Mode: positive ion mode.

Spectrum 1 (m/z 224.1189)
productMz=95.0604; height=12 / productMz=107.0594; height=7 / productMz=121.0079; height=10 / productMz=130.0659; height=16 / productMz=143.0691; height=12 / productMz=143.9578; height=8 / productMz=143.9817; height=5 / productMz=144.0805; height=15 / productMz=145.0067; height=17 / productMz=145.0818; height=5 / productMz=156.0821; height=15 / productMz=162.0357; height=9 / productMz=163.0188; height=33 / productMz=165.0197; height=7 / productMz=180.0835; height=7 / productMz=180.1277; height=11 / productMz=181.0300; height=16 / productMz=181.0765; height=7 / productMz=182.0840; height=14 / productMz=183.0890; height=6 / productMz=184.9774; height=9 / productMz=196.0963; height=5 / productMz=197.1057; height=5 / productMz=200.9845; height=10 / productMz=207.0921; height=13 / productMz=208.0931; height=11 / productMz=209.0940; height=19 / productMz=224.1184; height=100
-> Neutral losses: NH3 to 207.0921. Low-mass fragments fit 156.0821 C11H10N+, 130.0659 C9H8N+. Possible markers: 130.0659 (indole methylene). RT = 97 s

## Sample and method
Source: Tunicata
Acquired on: Bruker Maxis qTOF
Preparation in this study: Tunicate extracts analysed on a Bruker Maxis qTOF mass spectrometer.
Method: Bruker Maxis qTOF
Material: tunicate extract
Setting: South Africa marine collection
Dataset: South African Tunicate Collection
Tags: Tunicates
